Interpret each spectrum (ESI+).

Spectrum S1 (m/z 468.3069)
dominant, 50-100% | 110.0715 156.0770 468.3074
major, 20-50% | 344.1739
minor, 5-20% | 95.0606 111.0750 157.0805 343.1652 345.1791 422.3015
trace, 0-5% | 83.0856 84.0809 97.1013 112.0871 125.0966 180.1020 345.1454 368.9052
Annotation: The ion is C24H42N3O6+. A better scan would help confirm this. Confidence 0.95. Eluted at 3.2 min.
Chance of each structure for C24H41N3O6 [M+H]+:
  O=C(O)CCCCCCCCCCCCCCCC(O)C(=O)NC(Cc1cnc[nH]1)C(=O)O (in silico), p=0.09
  CCCCCCCCC1OOC(CCCCCCCC(=O)NC(Cc2cnc[nH]2)C(=O)O)O1 (in silico), p=0.04
  none of these, p=0.87
Peak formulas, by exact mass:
  m/z 83.0856 C6H11+
  m/z 84.0809 C5H10N+
  m/z 95.0606 C5H7N2+
  m/z 97.1013 C7H13+
  m/z 110.0715 C5H8N3+
  m/z 112.0871 C5H10N3+
  m/z 125.0966 C8H13O+
  m/z 156.0770 C6H10N3O2+
  m/z 422.3015 C23H40N3O4+
  m/z 468.3074 precursor

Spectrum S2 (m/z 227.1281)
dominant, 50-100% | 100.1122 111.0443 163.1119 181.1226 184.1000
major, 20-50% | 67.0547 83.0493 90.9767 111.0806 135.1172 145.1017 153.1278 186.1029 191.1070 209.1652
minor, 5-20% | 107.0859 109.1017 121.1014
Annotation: The ion is C12H19O4+. May be an in-source fragment. Confidence 1.00. Eluted at 3.2 min.
Peak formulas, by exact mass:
  m/z 67.0547 C5H7+
  m/z 83.0493 C5H7O+
  m/z 107.0859 C8H11+
  m/z 109.1017 C8H13+
  m/z 111.0443 C6H7O2+
  m/z 111.0806 C7H11O+
  m/z 121.1014 C9H13+
  m/z 135.1172 C10H15+
  m/z 145.1017 C11H13+
  m/z 153.1278 C10H17O+
  m/z 163.1119 C11H15O+
  m/z 181.1226 C11H17O2+
  m/z 191.1070 C12H15O2+

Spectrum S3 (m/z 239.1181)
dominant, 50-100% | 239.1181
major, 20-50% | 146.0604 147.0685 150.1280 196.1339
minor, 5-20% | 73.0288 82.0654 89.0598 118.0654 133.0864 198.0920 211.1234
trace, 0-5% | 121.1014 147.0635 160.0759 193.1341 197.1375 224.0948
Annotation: Best ion formula, uncertain: C15H15N2O+. Eluted at 3.2 min.

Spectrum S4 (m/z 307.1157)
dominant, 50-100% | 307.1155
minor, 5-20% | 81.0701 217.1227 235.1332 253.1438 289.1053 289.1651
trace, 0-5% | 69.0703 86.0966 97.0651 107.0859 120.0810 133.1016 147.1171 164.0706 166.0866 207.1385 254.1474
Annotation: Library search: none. No formula scored well. Losses from the precursor: H2O to 289.1053. Low-mass fragments fit 147.1171 C11H15+, 133.1016 C10H13+, 120.0810 C8H10N+, 107.0859 C8H11+, 97.0651 C6H9O+, 86.0966 C5H12N+, 81.0701 C6H9+, 69.0703 C5H9+. Commonly read as 120.0810 (phenylalanine immonium), 86.0966 (leucine or isoleucine immonium), though other structures fit. Eluted at 3.3 min.

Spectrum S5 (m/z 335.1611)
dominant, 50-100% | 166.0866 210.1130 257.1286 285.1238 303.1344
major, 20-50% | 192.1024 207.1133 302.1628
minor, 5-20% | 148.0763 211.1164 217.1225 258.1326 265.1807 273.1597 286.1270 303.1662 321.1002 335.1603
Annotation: Best ion formula, uncertain: C17H23N2O5+. Confidence 0.57. Eluted at 3.3 min.
Peak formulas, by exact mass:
  m/z 148.0763 C9H10NO+
  m/z 166.0866 C9H12NO2+
  m/z 192.1024 C11H14NO2+
  m/z 207.1133 C11H15N2O2+
  m/z 210.1130 C11H16NO3+
  m/z 217.1225 C14H17O2+
  m/z 257.1286 C15H17N2O2+
  m/z 273.1597 C16H21N2O2+
  m/z 285.1238 C16H17N2O3+
  m/z 303.1344 C16H19N2O4+
  m/z 335.1603 precursor

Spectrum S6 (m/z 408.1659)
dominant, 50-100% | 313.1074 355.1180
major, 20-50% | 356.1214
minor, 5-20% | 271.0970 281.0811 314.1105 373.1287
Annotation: [M+NH4]+ of C20H22O8; best candidate, uncertain: COc1cc(CCC(=O)O)cc(-c2cc(CCC(=O)O)cc(OC)c2O)c1O. Class: Phenylpropanoic acids. Confidence 0.64. Eluted at 3.3 min.
Chance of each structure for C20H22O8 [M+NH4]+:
  COc1cc(CCC(=O)O)cc(-c2cc(CCC(=O)O)cc(OC)c2O)c1O, p=0.64
  none of these, p=0.36
Peak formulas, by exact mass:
  m/z 271.0970 C16H15O4+
  m/z 281.0811 C17H13O4+
  m/z 313.1074 C18H17O5+
  m/z 355.1180 C20H19O6+
  m/z 373.1287 C20H21O7+

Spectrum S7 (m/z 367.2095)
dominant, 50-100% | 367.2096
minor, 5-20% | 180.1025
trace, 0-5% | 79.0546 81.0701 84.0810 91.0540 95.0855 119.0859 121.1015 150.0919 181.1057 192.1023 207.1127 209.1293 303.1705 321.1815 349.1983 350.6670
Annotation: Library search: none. No formula scored well. Losses from the precursor: H2O to 349.1983. Low-mass fragments fit 150.0919 C9H12NO+, 121.1015 C9H13+, 119.0859 C9H11+, 95.0855 C7H11+, 91.0540 C7H7+, 84.0810 C5H10N+, 81.0701 C6H9+, 79.0546 C6H7+. Commonly read as 91.0540 (benzyl or tropylium), 84.0810 (lysine or pipecolate immonium), though other structures fit. Eluted at 3.3 min.

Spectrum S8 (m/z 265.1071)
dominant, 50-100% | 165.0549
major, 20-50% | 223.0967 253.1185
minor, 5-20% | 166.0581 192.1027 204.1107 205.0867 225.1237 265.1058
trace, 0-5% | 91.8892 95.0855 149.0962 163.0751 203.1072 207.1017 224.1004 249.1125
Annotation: Likely formula C14H16O5 ([M+H]+, ion C14H17O5+). Confidence 0.84. Eluted at 3.3 min.
Peak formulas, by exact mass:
  m/z 95.0855 C7H11+
  m/z 165.0549 C9H9O3+
  m/z 203.1072 C13H15O2+
  m/z 205.0867 C12H13O3+
  m/z 207.1017 C12H15O3+
  m/z 223.0967 C12H15O4+
  m/z 265.1058 precursor

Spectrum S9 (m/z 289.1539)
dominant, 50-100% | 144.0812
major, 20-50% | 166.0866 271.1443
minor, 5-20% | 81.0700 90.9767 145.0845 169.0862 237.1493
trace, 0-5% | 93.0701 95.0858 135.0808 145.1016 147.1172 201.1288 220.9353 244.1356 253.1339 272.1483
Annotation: Likely formula C16H20N2O3 ([M+H]+, ion C16H21N2O3+). Confidence 0.88. Eluted at 3.3 min.
Chance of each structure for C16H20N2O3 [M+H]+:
  6-[2-(1H-indol-3-yl)ethylamino]-6-oxohexanoic acid, O=C(O)CCCCC(=O)NCCc1c[nH]c2ccccc12 (in silico), p=0.14
  CC(CC(=O)O)CC(=O)NCCc1c[nH]c2ccccc12, p=0.03
  none of these, p=0.83
Peak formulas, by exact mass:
  m/z 81.0700 C6H9+
  m/z 93.0701 C7H9+
  m/z 95.0858 C7H11+
  m/z 144.0812 C10H10N+
  m/z 145.1016 C11H13+
  m/z 166.0866 C9H12NO2+
  m/z 169.0862 C9H13O3+
  m/z 253.1339 C16H17N2O+
  m/z 271.1443 C16H19N2O2+

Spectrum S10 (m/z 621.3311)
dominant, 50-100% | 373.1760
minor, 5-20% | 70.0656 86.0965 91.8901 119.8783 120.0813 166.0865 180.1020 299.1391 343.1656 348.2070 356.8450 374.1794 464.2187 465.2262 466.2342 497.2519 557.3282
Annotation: Best ion formula, uncertain: C34H45N4O7+. A better scan would help confirm this. Confidence 0.69. Eluted at 3.3 min.
Peak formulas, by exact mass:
  m/z 70.0656 C4H8N+
  m/z 86.0965 C5H12N+
  m/z 120.0813 C8H10N+
  m/z 166.0865 C9H12NO2+
  m/z 180.1020 C10H14NO2+
  m/z 299.1391 C17H19N2O3+
  m/z 343.1656 C19H23N2O4+
  m/z 348.2070 C22H26N3O+
  m/z 373.1760 C20H25N2O5+
  m/z 464.2187 C26H30N3O5+
  m/z 465.2262 C26H31N3O5+•
  m/z 466.2342 C26H32N3O5+

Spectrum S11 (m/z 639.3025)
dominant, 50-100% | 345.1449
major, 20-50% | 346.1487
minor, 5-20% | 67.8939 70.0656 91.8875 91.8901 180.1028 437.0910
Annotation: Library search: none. No formula scored well. Low-mass fragments fit 70.0656 C4H8N+. Eluted at 3.4 min.

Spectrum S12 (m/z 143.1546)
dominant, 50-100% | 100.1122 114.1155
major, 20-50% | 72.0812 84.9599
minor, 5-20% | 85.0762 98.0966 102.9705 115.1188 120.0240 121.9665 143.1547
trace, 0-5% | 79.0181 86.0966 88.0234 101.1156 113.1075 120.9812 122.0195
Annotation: Likely formula C8H18N2 ([M+H]+, ion C8H19N2+). Confidence 0.74. Eluted at 3.4 min.
Peak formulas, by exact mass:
  m/z 72.0812 C4H10N+
  m/z 85.0762 C4H9N2+
  m/z 98.0966 C6H12N+
  m/z 100.1122 C6H14N+
  m/z 113.1075 C6H13N2+
  m/z 143.1547 precursor

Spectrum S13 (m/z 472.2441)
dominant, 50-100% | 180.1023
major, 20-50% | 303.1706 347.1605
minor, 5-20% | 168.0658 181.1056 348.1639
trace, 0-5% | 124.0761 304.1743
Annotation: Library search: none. Candidate ion formulas, none certain: C25H34N3O6+ (87% of fragment height). Low-mass fragments fit 168.0658 C8H10NO3+. Eluted at 3.4 min.

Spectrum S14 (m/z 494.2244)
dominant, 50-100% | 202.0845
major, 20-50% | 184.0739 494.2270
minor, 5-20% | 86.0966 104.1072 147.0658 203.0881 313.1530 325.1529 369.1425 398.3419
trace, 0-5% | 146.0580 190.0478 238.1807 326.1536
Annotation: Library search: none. No formula scored well. Low-mass fragments fit 147.0658 C6H11O4+, 104.1072 C5H14NO+, 86.0966 C5H12N+. Eluted at 3.4 min.

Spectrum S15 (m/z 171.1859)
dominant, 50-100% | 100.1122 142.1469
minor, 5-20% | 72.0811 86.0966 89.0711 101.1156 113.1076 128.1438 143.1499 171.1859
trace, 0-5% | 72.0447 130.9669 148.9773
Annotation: Likely formula C10H22N2 ([M+H]+, ion C10H23N2+). Confidence 0.89. Eluted at 3.4 min.
Chance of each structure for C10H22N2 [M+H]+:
  N,N,N',N'-tetraethylethene-1,2-diamine, CCN(C=CN(CC)CC)CC, p=0.17
  none of these, p=0.83
Peak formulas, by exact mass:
  m/z 72.0811 C4H10N+
  m/z 86.0966 C5H12N+
  m/z 100.1122 C6H14N+
  m/z 113.1076 C6H13N2+
  m/z 128.1438 C8H18N+
  m/z 171.1859 precursor

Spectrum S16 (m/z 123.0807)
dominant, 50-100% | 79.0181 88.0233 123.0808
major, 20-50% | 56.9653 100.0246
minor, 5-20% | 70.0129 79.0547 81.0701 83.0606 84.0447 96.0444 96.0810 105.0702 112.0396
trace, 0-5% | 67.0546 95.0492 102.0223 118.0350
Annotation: Likely formula C8H10O ([M+H]+, ion C8H11O+). Eluted at 3.4 min.

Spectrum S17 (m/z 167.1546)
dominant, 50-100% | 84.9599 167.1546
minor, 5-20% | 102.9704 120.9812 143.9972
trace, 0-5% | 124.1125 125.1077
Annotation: Best ion formula, uncertain: C10H19N2+. This spectrum alone may not be enough to confirm it. Much of the strong signal is not assigned to this ion. Eluted at 3.4 min.

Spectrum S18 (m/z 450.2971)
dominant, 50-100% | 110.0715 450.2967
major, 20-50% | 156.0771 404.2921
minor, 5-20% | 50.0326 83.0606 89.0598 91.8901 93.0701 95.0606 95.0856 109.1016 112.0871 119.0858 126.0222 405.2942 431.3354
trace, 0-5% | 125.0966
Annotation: Likely formula C24H39N3O5 ([M+H]+, ion C24H40N3O5+). Class: Carboxylic acids and derivatives. Confidence 0.74. Eluted at 3.4 min.
Peak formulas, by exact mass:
  m/z 83.0606 C4H7N2+
  m/z 93.0701 C7H9+
  m/z 95.0606 C5H7N2+
  m/z 95.0856 C7H11+
  m/z 109.1016 C8H13+
  m/z 110.0715 C5H8N3+
  m/z 112.0871 C5H10N3+
  m/z 119.0858 C9H11+
  m/z 125.0966 C8H13O+
  m/z 156.0771 C6H10N3O2+
  m/z 404.2921 C23H38N3O3+
  m/z 450.2967 precursor

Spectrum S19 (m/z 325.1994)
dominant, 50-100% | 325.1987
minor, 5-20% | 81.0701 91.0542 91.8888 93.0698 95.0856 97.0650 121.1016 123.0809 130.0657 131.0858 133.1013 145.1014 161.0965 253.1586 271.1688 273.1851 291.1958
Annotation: Best ion formula, uncertain: C16H30NaO5+. Another ion of the same compound would help confirm this. Confidence 0.65. Eluted at 3.4 min.
Peak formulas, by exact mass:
  m/z 81.0701 C6H9+
  m/z 91.0542 C7H7+
  m/z 93.0698 C7H9+
  m/z 95.0856 C7H11+
  m/z 97.0650 C6H9O+
  m/z 121.1016 C9H13+
  m/z 123.0809 C8H11O+
  m/z 131.0858 C10H11+
  m/z 133.1013 C10H13+
  m/z 145.1014 C11H13+
  m/z 161.0965 C11H13O+
  m/z 325.1987 precursor

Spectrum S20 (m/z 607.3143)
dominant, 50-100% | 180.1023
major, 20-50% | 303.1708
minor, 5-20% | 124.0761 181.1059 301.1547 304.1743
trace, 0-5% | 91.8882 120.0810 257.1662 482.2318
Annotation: Likely formula C33H42N4O7 ([M+H]+, ion C33H43N4O7+). Class: Tetrapyrroles and derivatives. Confidence 0.87. Eluted at 3.5 min.
Peak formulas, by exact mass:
  m/z 120.0810 C8H10N+
  m/z 124.0761 C7H10NO+
  m/z 180.1023 C10H14NO2+
  m/z 301.1547 C17H21N2O3+
  m/z 303.1708 C17H23N2O3+

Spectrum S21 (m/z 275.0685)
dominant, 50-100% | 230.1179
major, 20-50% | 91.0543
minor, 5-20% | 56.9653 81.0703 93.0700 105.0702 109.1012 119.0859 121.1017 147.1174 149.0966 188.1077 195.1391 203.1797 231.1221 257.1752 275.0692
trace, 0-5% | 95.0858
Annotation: The ion is C13H16KO4+. Another ion of the same compound would help confirm this. Much of the strong signal is not assigned to this ion. Eluted at 3.5 min.

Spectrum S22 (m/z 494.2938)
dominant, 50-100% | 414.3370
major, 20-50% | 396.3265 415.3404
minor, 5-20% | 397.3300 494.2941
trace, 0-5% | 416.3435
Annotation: Likely formula C27H43NO5S ([M+H]+, ion C27H44NO5S+). Confidence 0.81. Eluted at 3.5 min.
Peak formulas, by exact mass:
  m/z 396.3265 C27H42NO+
  m/z 414.3370 C27H44NO2+
  m/z 494.2941 precursor

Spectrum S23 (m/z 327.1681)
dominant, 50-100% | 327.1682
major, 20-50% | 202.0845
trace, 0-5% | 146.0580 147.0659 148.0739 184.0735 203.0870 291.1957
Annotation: Best ion formula, uncertain: C17H24N2NaO3+. Confidence 0.69. Eluted at 3.5 min.
Peak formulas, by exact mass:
  m/z 184.0735 C10H11NNaO+
  m/z 202.0845 C10H13NNaO2+
  m/z 327.1682 precursor

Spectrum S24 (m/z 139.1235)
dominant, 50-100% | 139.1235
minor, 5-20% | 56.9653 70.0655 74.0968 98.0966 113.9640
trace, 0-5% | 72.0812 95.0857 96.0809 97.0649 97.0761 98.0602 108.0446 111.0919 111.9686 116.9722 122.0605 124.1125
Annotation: Best ion formula, uncertain: C8H15N2+. This spectrum alone may not be enough to confirm it. Confidence 0.73. Eluted at 3.5 min.
Peak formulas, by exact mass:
  m/z 70.0655 C4H8N+
  m/z 72.0812 C4H10N+
  m/z 74.0968 C4H12N+
  m/z 95.0857 C7H11+
  m/z 96.0809 C6H10N+
  m/z 97.0761 C5H9N2+
  m/z 98.0966 C6H12N+
  m/z 111.0919 C6H11N2+
  m/z 139.1235 precursor

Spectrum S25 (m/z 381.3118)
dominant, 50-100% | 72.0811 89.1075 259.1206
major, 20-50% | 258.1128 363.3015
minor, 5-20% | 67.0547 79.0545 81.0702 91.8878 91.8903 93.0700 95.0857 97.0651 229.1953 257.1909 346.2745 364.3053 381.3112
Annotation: Likely formula C22H40N2O3 ([M+H]+, ion C22H41N2O3+). Confidence 0.80. Eluted at 3.6 min.
Peak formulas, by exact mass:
  m/z 67.0547 C5H7+
  m/z 72.0811 C4H10N+
  m/z 79.0545 C6H7+
  m/z 81.0702 C6H9+
  m/z 89.1075 C4H13N2+
  m/z 93.0700 C7H9+
  m/z 95.0857 C7H11+
  m/z 97.0651 C6H9O+
  m/z 346.2745 C22H36NO2+
  m/z 363.3015 C22H39N2O2+
  m/z 381.3112 precursor

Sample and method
Organism or sample type: Homo sapiens
Instrument: Q Exactive
Preparation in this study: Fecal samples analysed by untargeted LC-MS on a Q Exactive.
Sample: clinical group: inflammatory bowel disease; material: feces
Data set: IBD Stool Samples Metabolomics
Tags: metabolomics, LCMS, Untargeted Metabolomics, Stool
